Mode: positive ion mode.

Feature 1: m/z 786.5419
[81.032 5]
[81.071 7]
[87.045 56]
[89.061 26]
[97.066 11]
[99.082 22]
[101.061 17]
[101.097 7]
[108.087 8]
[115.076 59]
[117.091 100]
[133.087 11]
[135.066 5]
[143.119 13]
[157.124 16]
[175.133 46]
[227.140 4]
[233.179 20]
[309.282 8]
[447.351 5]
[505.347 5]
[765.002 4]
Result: By mass alone: 117.091 C6H13O2+, 115.076 C6H11O2+, 87.045 C4H7O2+. RT 7.0 min.

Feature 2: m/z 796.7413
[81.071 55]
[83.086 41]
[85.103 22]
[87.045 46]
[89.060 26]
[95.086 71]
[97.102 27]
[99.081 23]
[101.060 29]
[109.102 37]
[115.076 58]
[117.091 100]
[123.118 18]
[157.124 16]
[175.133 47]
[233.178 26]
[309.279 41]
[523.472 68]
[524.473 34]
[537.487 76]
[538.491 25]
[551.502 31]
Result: Tentative composition C49H98NO6+. RT 7.5 min.
Assigned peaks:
  m/z 537.487 C34H65O4+
  m/z 523.472 C33H63O4+
  m/z 309.279 C20H37O2+
  m/z 233.178 C15H23NO+•
  m/z 175.133 C9H19O3+
  m/z 117.091 C6H13O2+
  m/z 115.076 C6H11O2+
  m/z 109.102 C8H13+
  m/z 101.060 C5H9O2+
  m/z 99.081 C6H11O+
  m/z 97.102 C7H13+
  m/z 95.086 C7H11+
  m/z 87.045 C4H7O2+
  m/z 83.086 C6H11+
  m/z 81.071 C6H9+

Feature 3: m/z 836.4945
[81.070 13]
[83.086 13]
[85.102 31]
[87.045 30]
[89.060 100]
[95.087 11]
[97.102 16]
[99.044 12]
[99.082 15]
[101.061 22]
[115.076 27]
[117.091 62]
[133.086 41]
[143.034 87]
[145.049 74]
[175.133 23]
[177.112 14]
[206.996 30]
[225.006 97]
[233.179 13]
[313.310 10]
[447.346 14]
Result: By mass alone: 117.091 C6H13O2+, 115.076 C6H11O2+, 99.044 C5H7O2+, 97.102 C7H13+, 89.060 C4H9O2+, 87.045 C4H7O2+, 85.102 C6H13+, 83.086 C6H11+, 81.070 C6H9+. RT 6.5 min.

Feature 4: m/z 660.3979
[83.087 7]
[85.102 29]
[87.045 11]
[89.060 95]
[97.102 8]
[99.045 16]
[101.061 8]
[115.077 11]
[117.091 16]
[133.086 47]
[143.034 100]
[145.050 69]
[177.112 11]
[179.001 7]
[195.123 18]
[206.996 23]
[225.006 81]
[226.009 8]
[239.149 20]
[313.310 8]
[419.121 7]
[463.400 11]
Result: By mass alone: 117.091 C6H13O2+, 99.045 C5H7O2+, 97.102 C7H13+, 89.060 C4H9O2+, 87.045 C4H7O2+, 85.102 C6H13+. RT 6.4 min.

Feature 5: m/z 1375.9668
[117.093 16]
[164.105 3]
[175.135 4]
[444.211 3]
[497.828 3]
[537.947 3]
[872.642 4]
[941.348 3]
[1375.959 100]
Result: Ion formula C69H140NaO24+; adduct and structure open. Another ion of the same compound would help confirm this. RT 6.1 min.

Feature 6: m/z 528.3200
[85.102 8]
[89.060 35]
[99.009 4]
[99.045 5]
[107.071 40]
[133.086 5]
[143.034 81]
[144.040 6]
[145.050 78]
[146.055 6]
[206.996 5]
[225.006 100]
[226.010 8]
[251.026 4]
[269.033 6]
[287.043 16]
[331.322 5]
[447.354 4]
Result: By mass alone: 107.071 C4H11O3+, 89.060 C4H9O2+, 85.102 C6H13+. RT 6.3 min.

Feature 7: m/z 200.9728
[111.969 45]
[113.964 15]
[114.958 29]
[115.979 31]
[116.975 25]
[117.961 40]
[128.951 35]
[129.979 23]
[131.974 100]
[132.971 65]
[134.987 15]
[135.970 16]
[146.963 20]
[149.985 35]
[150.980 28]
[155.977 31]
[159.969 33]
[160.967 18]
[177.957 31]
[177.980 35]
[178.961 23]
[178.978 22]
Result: Reads as inorganic or metal-containing ion. RT 7.8 min.

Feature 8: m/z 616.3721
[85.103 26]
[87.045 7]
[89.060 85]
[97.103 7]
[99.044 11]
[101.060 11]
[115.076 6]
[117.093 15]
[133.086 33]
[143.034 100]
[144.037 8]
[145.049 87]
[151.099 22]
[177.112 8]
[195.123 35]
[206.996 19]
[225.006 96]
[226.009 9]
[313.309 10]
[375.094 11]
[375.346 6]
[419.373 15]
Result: Tentative composition C28H58NO11S+. RT 6.4 min.
Assigned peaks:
  m/z 419.373 C24H51O5+
  m/z 313.309 C20H41O2+
  m/z 225.006 C6H9O7S+
  m/z 206.996 C6H7O6S+
  m/z 195.123 C8H19O5+
  m/z 177.112 C8H17O4+
  m/z 151.099 C9H13NO+•
  m/z 145.049 C6H9O4+
  m/z 143.034 C6H7O4+
  m/z 115.076 C6H11O2+
  m/z 101.060 C5H9O2+
  m/z 99.044 C5H7O2+
  m/z 89.060 C4H9O2+
  m/z 87.045 C4H7O2+

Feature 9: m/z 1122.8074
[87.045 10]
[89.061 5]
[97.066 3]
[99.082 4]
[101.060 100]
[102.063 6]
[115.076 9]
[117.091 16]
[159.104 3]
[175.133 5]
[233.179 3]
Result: Tentative composition C56H116NO20+. Another ion of the same compound would help confirm this. RT 5.9 min.
Assigned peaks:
  m/z 175.133 C9H19O3+
  m/z 117.091 C6H13O2+
  m/z 115.076 C6H11O2+
  m/z 101.060 C5H9O2+
  m/z 87.045 C4H7O2+

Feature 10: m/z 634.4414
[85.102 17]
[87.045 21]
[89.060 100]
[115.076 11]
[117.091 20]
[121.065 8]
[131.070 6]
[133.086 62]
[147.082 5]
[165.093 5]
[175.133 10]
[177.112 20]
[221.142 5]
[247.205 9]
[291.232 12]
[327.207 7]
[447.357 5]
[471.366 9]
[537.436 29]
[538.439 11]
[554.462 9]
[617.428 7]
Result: By mass alone: 131.070 C6H11O3+, 121.065 C8H9O+, 117.091 C6H13O2+, 115.076 C6H11O2+, 89.060 C4H9O2+, 87.045 C4H7O2+, 85.102 C6H13+. RT 6.3 min.

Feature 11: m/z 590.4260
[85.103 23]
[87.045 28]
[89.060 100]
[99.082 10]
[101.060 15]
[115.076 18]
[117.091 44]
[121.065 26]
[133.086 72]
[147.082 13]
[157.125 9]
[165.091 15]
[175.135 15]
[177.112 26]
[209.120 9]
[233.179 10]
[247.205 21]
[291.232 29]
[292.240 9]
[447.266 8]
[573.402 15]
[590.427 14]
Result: Tentatively CCCCCCCCCc1ccc(OCCOCCOCCOCCOCCOCCOCCOCCO)cc1 or a related isomer (C31H56O9, [M+NH4]+). Likely class: Phenol ethers. RT 6.2 min.
Assigned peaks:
  m/z 590.427 C31H60NO9+ precursor
  m/z 573.402 C31H57O9+ (loss of NH3)
  m/z 291.232 C19H31O2+
  m/z 247.205 C17H27O+
  m/z 175.135 C12H17N+•
  m/z 165.091 C10H13O2+
  m/z 121.065 C8H9O+
  m/z 117.091 C6H13O2+
  m/z 115.076 C6H11O2+
  m/z 101.060 C5H9O2+
  m/z 87.045 C4H7O2+
Chance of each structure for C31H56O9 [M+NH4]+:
  CCCCCCCCCc1ccc(OCCOCCOCCOCCOCCOCCOCCOCCO)cc1: 0.30
  CCCCCCC(C)(C)c1ccc(OCCOCCOCCOCCOCCOCCOCCOCCO)cc1: 0.20
  something else: 0.50

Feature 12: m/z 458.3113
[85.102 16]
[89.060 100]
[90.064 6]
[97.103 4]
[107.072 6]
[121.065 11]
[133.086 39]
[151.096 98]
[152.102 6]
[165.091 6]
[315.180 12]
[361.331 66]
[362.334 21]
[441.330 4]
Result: Likely 2-[2-(2-pentadecoxyethoxy)ethoxy]ethyl hydrogen sulfate, CCCCCCCCCCCCCCCOCCOCCOCCOS(=O)(=O)O or a close isomer (C21H44O7S, [M+NH4]+). RT 6.2 min.
Assigned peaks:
  m/z 361.331 C21H45O4+ (loss of H3NO3S)
  m/z 165.091 C10H13O2+
  m/z 151.096 C6H15O4+
  m/z 121.065 C8H9O+
  m/z 89.060 C4H9O2+
  m/z 85.102 C6H13+
Chance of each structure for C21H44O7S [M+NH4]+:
  2-[2-(2-pentadecoxyethoxy)ethoxy]ethyl hydrogen sulfate, CCCCCCCCCCCCCCCOCCOCCOCCOS(=O)(=O)O: 0.70
  something else: 0.30

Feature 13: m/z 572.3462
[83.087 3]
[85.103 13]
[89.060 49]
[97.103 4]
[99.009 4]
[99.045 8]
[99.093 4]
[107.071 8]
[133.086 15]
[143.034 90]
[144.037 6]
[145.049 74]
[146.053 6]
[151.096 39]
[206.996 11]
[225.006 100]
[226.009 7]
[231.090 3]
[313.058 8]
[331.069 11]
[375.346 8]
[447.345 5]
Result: By mass alone: 107.071 C4H11O3+, 99.045 C5H7O2+, 89.060 C4H9O2+. RT 6.4 min.

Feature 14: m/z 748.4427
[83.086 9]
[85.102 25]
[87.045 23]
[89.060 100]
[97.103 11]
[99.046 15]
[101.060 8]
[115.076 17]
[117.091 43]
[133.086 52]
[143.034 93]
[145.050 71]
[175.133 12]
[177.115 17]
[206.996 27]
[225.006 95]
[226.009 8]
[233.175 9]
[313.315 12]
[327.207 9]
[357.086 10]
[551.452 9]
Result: By mass alone: 117.091 C6H13O2+, 115.076 C6H11O2+, 101.060 C5H9O2+, 89.060 C4H9O2+, 87.045 C4H7O2+, 85.102 C6H13+, 83.086 C6H11+. RT 6.5 min.

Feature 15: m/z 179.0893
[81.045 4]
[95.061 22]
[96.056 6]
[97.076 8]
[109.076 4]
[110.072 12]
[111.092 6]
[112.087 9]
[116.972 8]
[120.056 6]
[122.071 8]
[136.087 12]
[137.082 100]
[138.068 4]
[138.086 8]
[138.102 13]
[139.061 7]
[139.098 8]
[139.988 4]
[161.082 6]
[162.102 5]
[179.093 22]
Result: By mass alone: 139.098 C6H11N4+, 111.092 C6H11N2+, 110.072 C5H8N3+, 97.076 C5H9N2+, 96.056 C4H6N3+, 95.061 C5H7N2+. RT 6.5 min.

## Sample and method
Listed for the study as a whole: Homo sapiens, environmental samples
Acquired on: Orbitrap (Q-Exactive)
Preparation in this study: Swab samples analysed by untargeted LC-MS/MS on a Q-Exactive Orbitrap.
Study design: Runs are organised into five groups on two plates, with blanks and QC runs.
Material: swab
Repository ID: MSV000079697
